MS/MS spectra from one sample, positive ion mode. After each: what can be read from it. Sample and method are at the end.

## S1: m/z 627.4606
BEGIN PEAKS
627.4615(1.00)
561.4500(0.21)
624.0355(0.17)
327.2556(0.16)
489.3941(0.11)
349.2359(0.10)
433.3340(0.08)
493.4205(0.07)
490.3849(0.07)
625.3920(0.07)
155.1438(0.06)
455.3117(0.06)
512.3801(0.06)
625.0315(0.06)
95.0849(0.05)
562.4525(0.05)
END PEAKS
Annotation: Composition C37H64NaO6+; not identified further. This scan alone may not settle the call. Elutes at 11.4 min.

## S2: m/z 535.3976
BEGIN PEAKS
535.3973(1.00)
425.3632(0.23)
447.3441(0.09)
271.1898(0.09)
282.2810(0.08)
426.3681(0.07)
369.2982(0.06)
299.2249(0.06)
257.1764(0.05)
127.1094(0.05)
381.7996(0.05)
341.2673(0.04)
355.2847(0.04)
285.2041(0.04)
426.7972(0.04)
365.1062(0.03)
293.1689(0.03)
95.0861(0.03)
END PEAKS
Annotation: C30H56NaO6+; most likely C30H56O6 as [M+Na]+. No structure assigned. Class: Glycerolipids. This scan alone may not settle the call. (p = 0.89). Elutes at 11.0 min.
Assigned peaks: 95.0861 C7H11+; 271.1898 C15H27O4+; 285.2041 C14H30NaO4+; 355.2847 C21H39O4+; 425.3632 C26H49O4+; 535.3973 precursor

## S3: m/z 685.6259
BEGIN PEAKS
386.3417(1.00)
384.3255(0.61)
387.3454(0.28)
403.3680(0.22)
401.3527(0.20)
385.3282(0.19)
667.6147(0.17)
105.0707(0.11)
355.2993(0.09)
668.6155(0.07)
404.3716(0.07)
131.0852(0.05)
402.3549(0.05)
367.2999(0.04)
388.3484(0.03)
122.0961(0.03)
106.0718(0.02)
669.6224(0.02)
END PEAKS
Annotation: Ion formula probably C44H81N2O3+. (p = 0.59). Elutes at 11.1 min.
Assigned peaks: 105.0707 C8H9+; 131.0852 C10H11+; 355.2993 C25H39O+; 384.3255 C26H42NO+; 386.3417 C26H44NO+; 401.3527 C26H45N2O+; 403.3680 C26H47N2O+; 667.6147 C44H79N2O2+ (H2O lost)
Candidates for C44H80N2O3 [M+H]+, with the chance of each: CCCCCCCCCCCCCCCCCC(=O)NCc1cccc(CNC(=O)CCCCCCCCCCC(O)CCCCCC)c1 0.26; not listed 0.74

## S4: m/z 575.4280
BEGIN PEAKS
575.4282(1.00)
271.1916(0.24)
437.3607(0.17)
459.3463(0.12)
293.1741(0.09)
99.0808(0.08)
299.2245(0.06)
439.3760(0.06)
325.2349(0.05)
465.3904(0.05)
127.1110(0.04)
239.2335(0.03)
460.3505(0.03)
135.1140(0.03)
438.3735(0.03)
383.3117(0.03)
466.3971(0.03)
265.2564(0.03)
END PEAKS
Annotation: Composition C33H60NaO6+; not identified further. Class: Glycerolipids. (p = 1.00). Elutes at 11.3 min.
Assigned peaks: 99.0808 C6H11O+; 127.1110 C8H15O+; 293.1741 C17H25O4+; 325.2349 C17H34NaO4+; 383.3117 C21H44NaO4+; 465.3904 C27H54NaO4+; 575.4282 precursor

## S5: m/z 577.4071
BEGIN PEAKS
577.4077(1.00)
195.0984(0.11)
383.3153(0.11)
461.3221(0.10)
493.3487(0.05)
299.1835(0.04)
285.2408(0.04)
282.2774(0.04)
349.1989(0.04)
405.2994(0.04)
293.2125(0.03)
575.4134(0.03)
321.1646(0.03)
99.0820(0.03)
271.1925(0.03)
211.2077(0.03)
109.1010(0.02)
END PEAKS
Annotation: Ion formula probably C32H58NaO7+. Elutes at 10.3 min.
Assigned peaks: 109.1010 C8H13+; 195.0984 C9H16NaO3+; 285.2408 C17H33O3+; 349.1989 C18H30NaO5+; 383.3153 C23H43O4+; 405.2994 C25H41O4+; 461.3221 C26H46NaO5+; 493.3487 C27H50NaO6+ (C5H8O lost); 577.4077 precursor

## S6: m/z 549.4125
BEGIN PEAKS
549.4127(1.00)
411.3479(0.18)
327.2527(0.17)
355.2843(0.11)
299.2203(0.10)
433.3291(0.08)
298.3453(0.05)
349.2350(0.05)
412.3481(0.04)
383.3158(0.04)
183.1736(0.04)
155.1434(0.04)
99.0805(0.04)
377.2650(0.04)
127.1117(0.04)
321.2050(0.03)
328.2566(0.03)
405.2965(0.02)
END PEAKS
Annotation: Ion formula probably C31H58NaO6+. Elutes at 11.2 min.
Assigned peaks: 99.0805 C6H11O+; 127.1117 C8H15O+; 155.1434 C10H19O+; 183.1736 C12H23O+; 327.2527 C19H35O4+; 349.2350 C19H34NaO4+; 355.2843 C21H39O4+; 377.2650 C21H38NaO4+; 383.3158 C23H43O4+; 405.2965 C23H42NaO4+; 411.3479 C25H47O4+; 433.3291 C25H46NaO4+; 549.4127 precursor

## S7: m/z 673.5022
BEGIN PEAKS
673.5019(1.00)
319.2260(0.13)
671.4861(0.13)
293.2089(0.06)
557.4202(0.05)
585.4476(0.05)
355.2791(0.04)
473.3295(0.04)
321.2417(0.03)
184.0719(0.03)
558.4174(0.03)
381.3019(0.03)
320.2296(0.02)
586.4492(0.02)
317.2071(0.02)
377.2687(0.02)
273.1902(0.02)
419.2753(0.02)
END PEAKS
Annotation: C39H70NaO7+; most likely C39H70O7 as [M+Na]+. No structure assigned. Elutes at 11.2 min.

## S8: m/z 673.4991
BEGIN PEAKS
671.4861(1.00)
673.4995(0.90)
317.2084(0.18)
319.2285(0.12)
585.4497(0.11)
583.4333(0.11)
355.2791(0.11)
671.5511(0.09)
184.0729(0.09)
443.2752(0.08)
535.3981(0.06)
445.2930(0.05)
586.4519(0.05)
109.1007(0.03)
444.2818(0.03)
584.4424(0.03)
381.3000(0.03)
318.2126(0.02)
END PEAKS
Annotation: Ion formula probably C39H70NaO7+. This scan alone may not settle the call. Elutes at 11.0 min.

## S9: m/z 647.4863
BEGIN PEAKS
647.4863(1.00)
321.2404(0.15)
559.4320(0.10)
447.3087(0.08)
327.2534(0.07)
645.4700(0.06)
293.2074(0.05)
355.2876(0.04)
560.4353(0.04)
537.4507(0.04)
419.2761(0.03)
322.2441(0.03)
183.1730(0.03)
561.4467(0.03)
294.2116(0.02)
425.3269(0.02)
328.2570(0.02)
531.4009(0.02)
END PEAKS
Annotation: Ion formula probably C37H68NaO7+. This scan alone may not settle the call. (p = 0.75). Elutes at 11.1 min.
Assigned peaks: 293.2074 C16H30NaO3+; 321.2404 C18H34NaO3+; 327.2534 C19H35O4+; 419.2761 C23H40NaO5+; 425.3269 C25H45O5+; 447.3087 C25H44NaO5+; 531.4009 C31H56NaO5+; 559.4320 C33H60NaO5+ (C4H8O2 lost); 561.4467 C33H62NaO5+ (C4H6O2 lost); 647.4863 precursor

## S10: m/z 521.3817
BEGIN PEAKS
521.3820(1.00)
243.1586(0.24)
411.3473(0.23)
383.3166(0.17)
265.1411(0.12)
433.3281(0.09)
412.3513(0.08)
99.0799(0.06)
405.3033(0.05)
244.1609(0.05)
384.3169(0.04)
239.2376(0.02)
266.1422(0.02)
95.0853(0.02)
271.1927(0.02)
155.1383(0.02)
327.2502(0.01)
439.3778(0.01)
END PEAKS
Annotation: Ion formula probably C29H54NaO6+. Elutes at 10.8 min.
Assigned peaks: 95.0853 C7H11+; 99.0799 C6H11O+; 239.2376 C16H31O+; 243.1586 C13H23O4+; 265.1411 C13H22NaO4+; 327.2502 C17H36NaO4+; 383.3166 C23H43O4+; 411.3473 C25H47O4+; 433.3281 C25H46NaO4+ (C4H8O2 lost); 439.3778 C27H51O4+ (C2H3NaO2 lost); 521.3820 precursor

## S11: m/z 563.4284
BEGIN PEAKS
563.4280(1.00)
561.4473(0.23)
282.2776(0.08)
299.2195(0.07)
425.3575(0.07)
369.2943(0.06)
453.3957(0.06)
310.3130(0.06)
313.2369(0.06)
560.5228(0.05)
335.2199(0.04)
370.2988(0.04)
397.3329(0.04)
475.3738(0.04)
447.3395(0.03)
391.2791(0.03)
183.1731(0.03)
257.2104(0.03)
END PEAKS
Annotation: Composition C32H60NaO6+; not identified further. This scan alone may not settle the call. Elutes at 11.4 min.

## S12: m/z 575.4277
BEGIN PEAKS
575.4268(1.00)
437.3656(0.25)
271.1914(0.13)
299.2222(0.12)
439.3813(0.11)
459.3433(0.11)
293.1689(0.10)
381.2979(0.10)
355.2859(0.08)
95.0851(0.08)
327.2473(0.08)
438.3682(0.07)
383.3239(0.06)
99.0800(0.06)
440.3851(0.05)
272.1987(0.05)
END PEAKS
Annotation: Ion formula probably C33H60NaO6+. Elutes at 11.3 min.

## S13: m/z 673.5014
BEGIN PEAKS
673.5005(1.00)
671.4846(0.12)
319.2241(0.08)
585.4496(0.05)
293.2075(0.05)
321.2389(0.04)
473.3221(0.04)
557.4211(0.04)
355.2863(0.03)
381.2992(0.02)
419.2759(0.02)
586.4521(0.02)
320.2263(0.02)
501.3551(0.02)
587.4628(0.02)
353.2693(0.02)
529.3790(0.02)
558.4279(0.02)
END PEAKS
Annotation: Ion formula probably C39H70NaO7+. (p = 0.73). Elutes at 11.2 min.
Assigned peaks: 293.2075 C16H30NaO3+; 319.2241 C18H32NaO3+; 321.2389 C18H34NaO3+; 353.2693 C21H37O4+; 381.2992 C23H41O4+; 419.2759 C23H40NaO5+; 473.3221 C27H46NaO5+; 501.3551 C29H50NaO5+; 587.4628 C35H64NaO5+ (C4H6O2 lost); 673.5005 precursor

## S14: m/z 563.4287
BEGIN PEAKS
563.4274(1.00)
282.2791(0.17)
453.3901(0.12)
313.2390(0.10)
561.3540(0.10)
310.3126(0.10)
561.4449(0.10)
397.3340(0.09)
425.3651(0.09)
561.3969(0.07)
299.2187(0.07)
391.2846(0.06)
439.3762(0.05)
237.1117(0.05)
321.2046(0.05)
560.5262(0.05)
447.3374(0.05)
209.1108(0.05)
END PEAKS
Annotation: Composition C32H60NaO6+; not identified further. This scan alone may not settle the call. Elutes at 11.5 min.

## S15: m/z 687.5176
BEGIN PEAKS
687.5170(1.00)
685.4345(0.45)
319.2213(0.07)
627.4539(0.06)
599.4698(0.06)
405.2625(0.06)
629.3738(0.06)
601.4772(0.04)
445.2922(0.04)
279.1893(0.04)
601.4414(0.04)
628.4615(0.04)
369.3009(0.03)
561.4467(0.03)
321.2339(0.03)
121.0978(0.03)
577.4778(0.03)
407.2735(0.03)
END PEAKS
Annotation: Ion formula probably C40H72NaO7+. This scan alone may not settle the call. Elutes at 11.4 min.

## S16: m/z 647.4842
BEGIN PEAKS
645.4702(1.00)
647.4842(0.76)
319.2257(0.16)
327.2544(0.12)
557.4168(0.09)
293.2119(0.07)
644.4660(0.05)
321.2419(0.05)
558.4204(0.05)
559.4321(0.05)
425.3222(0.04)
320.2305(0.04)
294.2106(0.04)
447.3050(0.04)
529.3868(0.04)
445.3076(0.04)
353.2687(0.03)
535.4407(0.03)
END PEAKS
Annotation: Formula candidates: C34H67N2O9+, score 0.21. Elutes at 10.8 min.

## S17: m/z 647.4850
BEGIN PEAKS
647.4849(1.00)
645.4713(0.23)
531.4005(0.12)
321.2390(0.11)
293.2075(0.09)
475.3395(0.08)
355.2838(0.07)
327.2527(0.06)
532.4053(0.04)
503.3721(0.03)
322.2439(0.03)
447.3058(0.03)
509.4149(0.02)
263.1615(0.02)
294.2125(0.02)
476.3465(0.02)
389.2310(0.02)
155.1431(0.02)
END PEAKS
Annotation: Ion formula probably C37H68NaO7+. This scan alone may not settle the call. (p = 0.74). Elutes at 11.1 min.
Assigned peaks: 155.1431 C10H19O+; 263.1615 C14H24NaO3+; 293.2075 C16H30NaO3+; 321.2390 C18H34NaO3+; 327.2527 C19H35O4+; 355.2838 C21H39O4+; 389.2310 C21H34NaO5+; 447.3058 C25H44NaO5+; 475.3395 C27H48NaO5+; 503.3721 C29H52NaO5+; 509.4149 C29H58NaO5+; 531.4005 C31H56NaO5+; 647.4849 precursor

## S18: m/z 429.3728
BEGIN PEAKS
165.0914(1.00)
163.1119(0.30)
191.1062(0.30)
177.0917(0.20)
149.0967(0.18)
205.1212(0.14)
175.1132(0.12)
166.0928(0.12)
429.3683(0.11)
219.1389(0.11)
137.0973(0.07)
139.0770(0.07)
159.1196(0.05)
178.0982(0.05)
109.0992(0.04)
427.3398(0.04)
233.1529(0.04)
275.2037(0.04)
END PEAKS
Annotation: Composition C29H49O2+; not identified further. Class: Prenol lipids. This scan alone may not settle the call. (p = 0.96). Elutes at 10.7 min.
Assigned peaks: 149.0967 C10H13O+; 163.1119 C11H15O+; 165.0914 C10H13O2+; 177.0917 C11H13O2+; 191.1062 C12H15O2+; 205.1212 C13H17O2+; 233.1529 C15H21O2+; 429.3683 precursor
Candidates for C29H48O2 [M+H]+, with the chance of each: Cc1c(C)c2c(c(C)c1O)CCC(C)(C=CCC(C)CCCC(C)CCCC(C)C)O2 0.23; not listed 0.77

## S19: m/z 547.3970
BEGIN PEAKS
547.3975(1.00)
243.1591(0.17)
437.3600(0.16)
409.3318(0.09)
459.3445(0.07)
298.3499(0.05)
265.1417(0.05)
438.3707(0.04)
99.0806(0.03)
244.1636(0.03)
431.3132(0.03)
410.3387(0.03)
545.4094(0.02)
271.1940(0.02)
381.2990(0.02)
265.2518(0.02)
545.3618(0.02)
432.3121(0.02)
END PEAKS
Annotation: Ion formula probably C31H56NaO6+. Elutes at 10.9 min.
Assigned peaks: 99.0806 C6H11O+; 243.1591 C13H23O4+; 265.1417 C13H22NaO4+; 265.2518 C18H33O+; 381.2990 C23H41O4+; 409.3318 C25H45O4+; 431.3132 C25H44NaO4+; 547.3975 precursor

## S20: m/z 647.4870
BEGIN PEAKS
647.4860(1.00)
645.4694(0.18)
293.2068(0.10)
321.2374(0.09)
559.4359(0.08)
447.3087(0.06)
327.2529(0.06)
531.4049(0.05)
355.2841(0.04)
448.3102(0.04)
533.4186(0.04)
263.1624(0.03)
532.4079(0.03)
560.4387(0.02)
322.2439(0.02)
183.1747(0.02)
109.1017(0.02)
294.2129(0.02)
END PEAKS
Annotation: Ion formula probably C37H68NaO7+. This scan alone may not settle the call. Elutes at 11.1 min.

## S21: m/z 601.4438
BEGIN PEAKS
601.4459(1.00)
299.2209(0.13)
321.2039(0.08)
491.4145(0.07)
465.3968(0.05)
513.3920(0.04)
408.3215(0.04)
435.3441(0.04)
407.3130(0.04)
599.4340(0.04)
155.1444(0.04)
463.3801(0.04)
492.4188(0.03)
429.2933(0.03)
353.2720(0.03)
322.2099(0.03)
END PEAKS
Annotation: Ion formula probably C35H62NaO6+. Elutes at 11.3 min.
Assigned peaks: 299.2209 C17H31O4+; 321.2039 C17H30NaO4+; 407.3130 C23H44NaO4+; 435.3441 C25H48NaO4+; 601.4459 precursor

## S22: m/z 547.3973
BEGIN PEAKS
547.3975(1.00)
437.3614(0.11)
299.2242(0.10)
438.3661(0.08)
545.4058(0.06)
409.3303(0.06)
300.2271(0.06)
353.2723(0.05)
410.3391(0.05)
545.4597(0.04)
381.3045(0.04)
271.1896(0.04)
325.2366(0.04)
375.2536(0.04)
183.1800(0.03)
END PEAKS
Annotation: Composition C31H56NaO6+; not identified further. Another ion of the same compound would help confirm this. Elutes at 10.8 min.

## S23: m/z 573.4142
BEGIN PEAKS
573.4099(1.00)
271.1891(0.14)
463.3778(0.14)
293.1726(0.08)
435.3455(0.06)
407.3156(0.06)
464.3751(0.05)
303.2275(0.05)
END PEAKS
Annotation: Ion formula probably C33H58NaO6+. Elutes at 10.9 min.
Assigned peaks: 271.1891 C15H27O4+; 293.1726 C15H26NaO4+; 407.3156 C25H43O4+; 463.3778 C29H51O4+; 573.4099 precursor

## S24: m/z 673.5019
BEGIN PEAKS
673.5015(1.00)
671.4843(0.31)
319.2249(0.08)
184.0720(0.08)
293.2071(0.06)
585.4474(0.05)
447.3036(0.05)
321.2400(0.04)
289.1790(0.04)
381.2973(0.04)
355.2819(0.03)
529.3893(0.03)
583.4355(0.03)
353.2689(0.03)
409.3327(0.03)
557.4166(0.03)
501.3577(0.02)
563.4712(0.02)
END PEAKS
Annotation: Ion formula probably C39H70NaO7+. This scan alone may not settle the call. (p = 0.72). Elutes at 11.1 min.
Assigned peaks: 184.0720 C9H12O4+•; 289.1790 C18H25O3+; 293.2071 C16H30NaO3+; 321.2400 C18H34NaO3+; 353.2689 C21H37O4+; 355.2819 C19H40NaO4+; 381.2973 C21H42NaO4+; 409.3327 C25H45O4+; 557.4166 C33H58NaO5+; 585.4474 C35H62NaO5+ (C4H8O2 lost); 673.5015 precursor

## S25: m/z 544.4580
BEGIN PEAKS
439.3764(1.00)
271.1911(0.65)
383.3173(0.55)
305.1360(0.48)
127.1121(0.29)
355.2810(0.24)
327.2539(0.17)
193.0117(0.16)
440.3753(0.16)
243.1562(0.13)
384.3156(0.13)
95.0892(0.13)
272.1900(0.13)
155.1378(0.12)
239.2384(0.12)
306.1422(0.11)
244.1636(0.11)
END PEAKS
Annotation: Composition C31H62NO6+; not identified further. This scan alone may not settle the call. Elutes at 11.3 min.

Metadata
Source given for the study: food metagenome
MS platform: maXis
Sample metadata: extract: ethanol-water; material: beverage; method: C18 reverse phase, positive ESI, maXis Impact HD
Title: GFOP - Food - Plate1-26;28
Tags: Food, Global FoodOmics, GFOP, Beverage
